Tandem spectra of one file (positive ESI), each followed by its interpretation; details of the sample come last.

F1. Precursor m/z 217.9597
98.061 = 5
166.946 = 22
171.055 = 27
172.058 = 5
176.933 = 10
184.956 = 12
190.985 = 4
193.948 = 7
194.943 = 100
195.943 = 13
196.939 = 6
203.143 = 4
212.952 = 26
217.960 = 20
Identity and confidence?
Reads as inorganic or metal-containing ion. A better scan would help confirm this. (p = 0.78). Retention 0.6 min.

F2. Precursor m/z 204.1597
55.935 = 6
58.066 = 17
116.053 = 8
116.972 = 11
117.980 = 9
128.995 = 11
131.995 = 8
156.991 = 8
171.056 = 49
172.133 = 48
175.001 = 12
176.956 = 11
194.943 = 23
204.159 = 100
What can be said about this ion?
Composition C10H22NO3+; not identified further. A better scan would help confirm this. Retention 0.6 min.

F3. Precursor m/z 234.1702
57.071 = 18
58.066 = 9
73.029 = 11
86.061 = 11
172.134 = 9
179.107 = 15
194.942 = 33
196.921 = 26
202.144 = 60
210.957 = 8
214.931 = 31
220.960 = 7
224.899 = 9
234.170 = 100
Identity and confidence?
Ion formula probably C11H24NO4+. Retention 0.6 min.

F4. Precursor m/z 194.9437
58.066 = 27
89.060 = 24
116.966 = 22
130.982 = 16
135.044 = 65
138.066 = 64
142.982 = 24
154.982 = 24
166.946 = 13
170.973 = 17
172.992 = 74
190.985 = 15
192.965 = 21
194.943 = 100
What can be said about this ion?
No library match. No confident formula. Retention 0.6 min.

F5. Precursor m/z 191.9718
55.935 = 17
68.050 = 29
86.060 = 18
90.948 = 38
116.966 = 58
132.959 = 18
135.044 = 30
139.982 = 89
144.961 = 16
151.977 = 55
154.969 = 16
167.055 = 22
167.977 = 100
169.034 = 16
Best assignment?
Reads as inorganic or metal-containing ion. (p = 0.65). Retention 0.6 min.

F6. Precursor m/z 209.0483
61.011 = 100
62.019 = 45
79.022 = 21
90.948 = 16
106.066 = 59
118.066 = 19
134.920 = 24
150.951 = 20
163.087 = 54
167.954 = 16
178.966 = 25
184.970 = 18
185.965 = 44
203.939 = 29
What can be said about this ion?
Reads as inorganic or metal-containing ion. A better scan would help confirm this. (p = 0.78). Retention 0.6 min.

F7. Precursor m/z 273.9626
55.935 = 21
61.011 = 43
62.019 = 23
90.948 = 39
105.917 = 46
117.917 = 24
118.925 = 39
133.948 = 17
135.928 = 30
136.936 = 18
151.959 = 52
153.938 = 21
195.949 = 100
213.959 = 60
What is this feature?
Reads as inorganic or metal-containing ion. (p = 0.80). Retention 0.7 min.

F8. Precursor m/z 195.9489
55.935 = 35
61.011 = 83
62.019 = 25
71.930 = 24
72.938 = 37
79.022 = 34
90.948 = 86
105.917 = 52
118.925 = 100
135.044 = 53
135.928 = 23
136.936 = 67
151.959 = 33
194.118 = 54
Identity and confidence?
Reads as inorganic or metal-containing ion. (p = 0.80). Retention 0.7 min.

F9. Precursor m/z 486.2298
74.097 = 4 (C4H12N+)
84.045 = 5 (C4H6NO+)
102.055 = 10 (C4H8NO2+)
102.092 = 4
115.039 = 6 (C5H7O3+)
144.065 = 10 (C6H10NO3+)
145.098 = 7 (C6H13N2O2+)
162.076 = 23 (C6H12NO4+)
163.108 = 100 (C6H15N2O3+)
164.111 = 6
187.107 = 8 (C8H15N2O3+)
205.118 = 17 (C8H17N2O4+)
289.138 = 4
325.162 = 4
Which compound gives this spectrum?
Likely formula C18H35N3O12 ([M+H]+, ion C18H36N3O12+). (p = 0.94). Retention 0.7 min.
Ranked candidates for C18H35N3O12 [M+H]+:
kanamycin X, NC1CC(N)C(OC2OC(CO)C(O)C(O)C2O)C(O)C1OC1OC(CO)C(O)C(N)C1O: 0.06
NCC1OC(OC2C(N)CC(N)C(OC3OC(CO)C(O)C(O)C3O)C2O)C(O)C(O)C1O: 0.06
other: 0.88

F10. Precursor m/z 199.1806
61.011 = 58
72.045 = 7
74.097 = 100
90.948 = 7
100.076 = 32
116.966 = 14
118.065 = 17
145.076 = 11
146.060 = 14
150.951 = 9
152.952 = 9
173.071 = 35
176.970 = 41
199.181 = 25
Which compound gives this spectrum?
Composition C11H23N2O+; not identified further. A better scan would help confirm this. Much of the strong signal is not assigned to this ion. Retention 0.7 min.

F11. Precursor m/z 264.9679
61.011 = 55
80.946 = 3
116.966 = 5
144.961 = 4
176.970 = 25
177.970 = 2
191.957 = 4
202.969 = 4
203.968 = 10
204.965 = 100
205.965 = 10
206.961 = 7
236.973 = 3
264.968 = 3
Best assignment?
Reads as inorganic or metal-containing ion. (p = 0.80). Retention 0.7 min.

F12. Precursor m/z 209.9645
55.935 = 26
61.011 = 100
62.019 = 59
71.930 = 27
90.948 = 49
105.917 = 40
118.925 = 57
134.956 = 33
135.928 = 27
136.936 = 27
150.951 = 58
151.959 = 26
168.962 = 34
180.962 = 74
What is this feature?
Reads as inorganic or metal-containing ion. (p = 0.80). Retention 0.7 min.

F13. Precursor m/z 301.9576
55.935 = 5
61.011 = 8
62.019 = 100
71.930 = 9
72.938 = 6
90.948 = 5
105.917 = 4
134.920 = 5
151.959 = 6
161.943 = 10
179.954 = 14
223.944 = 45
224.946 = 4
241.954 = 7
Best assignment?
Reads as inorganic or metal-containing ion. (p = 0.80). Retention 0.7 min.

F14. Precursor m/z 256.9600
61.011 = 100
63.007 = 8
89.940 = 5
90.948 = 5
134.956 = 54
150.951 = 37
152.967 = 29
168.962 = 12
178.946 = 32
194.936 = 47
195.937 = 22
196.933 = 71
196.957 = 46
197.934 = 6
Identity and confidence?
Reads as inorganic or metal-containing ion. (p = 0.80). Retention 0.7 min.

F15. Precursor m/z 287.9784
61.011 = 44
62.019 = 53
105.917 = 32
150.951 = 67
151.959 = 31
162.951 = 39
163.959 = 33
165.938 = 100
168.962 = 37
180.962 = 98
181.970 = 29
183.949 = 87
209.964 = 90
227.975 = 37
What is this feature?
Reads as inorganic or metal-containing ion. (p = 0.80). Retention 0.7 min.

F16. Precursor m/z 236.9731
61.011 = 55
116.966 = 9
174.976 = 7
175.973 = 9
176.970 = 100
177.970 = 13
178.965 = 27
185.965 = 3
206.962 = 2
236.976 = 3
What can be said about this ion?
Reads as inorganic or metal-containing ion. (p = 0.80). Retention 0.7 min.

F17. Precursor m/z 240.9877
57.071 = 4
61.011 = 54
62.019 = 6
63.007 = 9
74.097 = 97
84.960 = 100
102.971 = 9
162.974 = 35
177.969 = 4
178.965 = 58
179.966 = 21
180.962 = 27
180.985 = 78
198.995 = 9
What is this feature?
Reads as inorganic or metal-containing ion. A better scan would help confirm this. (p = 0.78). Retention 0.7 min.

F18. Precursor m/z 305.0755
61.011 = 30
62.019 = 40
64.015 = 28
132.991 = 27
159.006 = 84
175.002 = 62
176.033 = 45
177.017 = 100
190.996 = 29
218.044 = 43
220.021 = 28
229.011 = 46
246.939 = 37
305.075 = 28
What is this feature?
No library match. No confident formula. Precursor loses C5H7NO3 to 176.033. Retention 0.7 min.

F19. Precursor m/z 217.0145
61.011 = 22 (C2H5S+ loss of C4H5NaO5)
139.000 = 4 (C4H4NaO4+ loss of C2H6OS)
155.955 = 3
156.977 = 4
157.011 = 100 (C4H6NaO5+ loss of C2H4S)
158.016 = 3
159.008 = 9
171.055 = 5
172.988 = 3
174.986 = 5
180.027 = 3
194.936 = 2
199.004 = 3
217.014 = 11 (C6H10NaO5S+ precursor)
Identity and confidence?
Ion formula probably C6H10NaO5S+. This spectrum alone may not be enough to confirm it. (p = 0.67). Retention 0.7 min.

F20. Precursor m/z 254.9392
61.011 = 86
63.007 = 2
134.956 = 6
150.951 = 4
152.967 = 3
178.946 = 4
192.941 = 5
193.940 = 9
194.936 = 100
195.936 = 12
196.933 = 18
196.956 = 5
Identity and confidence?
Reads as inorganic or metal-containing ion. (p = 0.80). Retention 0.7 min.

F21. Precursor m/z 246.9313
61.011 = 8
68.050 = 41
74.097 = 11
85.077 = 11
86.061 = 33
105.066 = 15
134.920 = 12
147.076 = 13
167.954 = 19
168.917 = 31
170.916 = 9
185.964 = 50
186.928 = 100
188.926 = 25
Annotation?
Reads as inorganic or metal-containing ion. (p = 0.80). Retention 0.7 min.

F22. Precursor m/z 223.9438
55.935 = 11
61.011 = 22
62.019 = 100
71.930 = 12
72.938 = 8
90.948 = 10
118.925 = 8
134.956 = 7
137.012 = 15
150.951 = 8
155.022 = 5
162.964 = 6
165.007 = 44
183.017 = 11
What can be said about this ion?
Reads as inorganic or metal-containing ion. (p = 0.80). Retention 0.7 min.

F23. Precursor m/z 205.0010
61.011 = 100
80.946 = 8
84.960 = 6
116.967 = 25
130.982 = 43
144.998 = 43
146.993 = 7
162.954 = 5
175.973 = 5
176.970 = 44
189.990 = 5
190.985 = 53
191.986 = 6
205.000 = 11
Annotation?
Reads as inorganic or metal-containing ion. (p = 0.80). Retention 0.7 min.

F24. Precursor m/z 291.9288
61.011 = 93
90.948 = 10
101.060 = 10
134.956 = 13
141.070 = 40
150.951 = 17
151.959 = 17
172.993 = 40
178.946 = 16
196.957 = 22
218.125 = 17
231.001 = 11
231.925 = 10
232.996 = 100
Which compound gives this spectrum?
Reads as inorganic or metal-containing ion. A better scan would help confirm this. (p = 0.78). Retention 0.7 min.

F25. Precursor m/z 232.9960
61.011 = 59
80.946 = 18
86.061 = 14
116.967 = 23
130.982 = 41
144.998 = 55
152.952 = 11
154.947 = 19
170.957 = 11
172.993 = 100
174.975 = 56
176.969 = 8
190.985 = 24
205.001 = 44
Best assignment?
Reads as inorganic or metal-containing ion. A better scan would help confirm this. (p = 0.78). Retention 0.7 min.

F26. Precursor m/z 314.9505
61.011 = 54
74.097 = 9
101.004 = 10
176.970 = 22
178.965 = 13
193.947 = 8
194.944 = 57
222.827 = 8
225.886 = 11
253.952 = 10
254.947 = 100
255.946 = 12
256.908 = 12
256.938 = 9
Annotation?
Reads as inorganic or metal-containing ion. (p = 0.80). Retention 0.8 min.

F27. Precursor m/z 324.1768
68.050 = 5 (C4H6N+)
74.097 = 5 (C4H12N+)
84.045 = 8 (C4H6NO+)
102.055 = 16 (C4H8NO2+)
115.039 = 7 (C5H7O3+)
144.066 = 14 (C6H10NO3+ loss of C6H16N2O4)
145.097 = 11 (C6H13N2O2+ loss of C6H13NO5)
162.076 = 26 (C6H12NO4+ loss of C6H14N2O3)
163.108 = 100 (C6H15N2O3+ loss of C6H11NO4)
164.111 = 7
187.108 = 4
205.119 = 7 (C8H17N2O4+ loss of C4H9NO3)
246.939 = 6
263.941 = 4
What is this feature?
Likely formula C12H25N3O7 ([M+H]+, ion C12H26N3O7+). (p = 0.98). Retention 0.8 min.
Ranked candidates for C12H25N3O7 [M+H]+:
4-O-(6-Amino-6-deoxy-glucopyranosyl)-2-deoxy-streptamine, NCC1OC(OC2C(N)CC(N)C(O)C2O)C(O)C(O)C1O: 0.27
Paromamine, NC1CC(N)C(OC2OC(CO)C(O)C(O)C2N)C(O)C1O: 0.21
Tobramycin, fragment AB or degraded, NC1CC(N)C(OC2OC(CO)C(O)C(N)C2O)C(O)C1O: 0.10
other: 0.42

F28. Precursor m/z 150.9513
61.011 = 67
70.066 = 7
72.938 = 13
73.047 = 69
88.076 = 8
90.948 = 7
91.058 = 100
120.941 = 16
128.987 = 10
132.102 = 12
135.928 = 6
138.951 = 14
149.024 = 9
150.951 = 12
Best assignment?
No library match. No confident formula. Precursor loses CH2O to 120.941. Retention 0.8 min.

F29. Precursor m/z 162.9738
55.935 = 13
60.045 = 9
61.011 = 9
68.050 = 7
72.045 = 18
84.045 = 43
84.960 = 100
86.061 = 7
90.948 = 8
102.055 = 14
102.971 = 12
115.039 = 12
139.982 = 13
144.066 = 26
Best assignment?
Reads as inorganic or metal-containing ion. A better scan would help confirm this. (p = 0.78). Retention 0.8 min.

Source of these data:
Acquired on: Q Exactive HF
Preparation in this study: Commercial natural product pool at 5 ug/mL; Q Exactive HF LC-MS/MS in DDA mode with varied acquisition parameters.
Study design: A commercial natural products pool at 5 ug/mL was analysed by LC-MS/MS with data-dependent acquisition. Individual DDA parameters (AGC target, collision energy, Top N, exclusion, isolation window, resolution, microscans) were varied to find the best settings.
Method: DDA, isolation window setting 4
Material: commercial natural products pool
Dose: 5 ug/mL
Dataset: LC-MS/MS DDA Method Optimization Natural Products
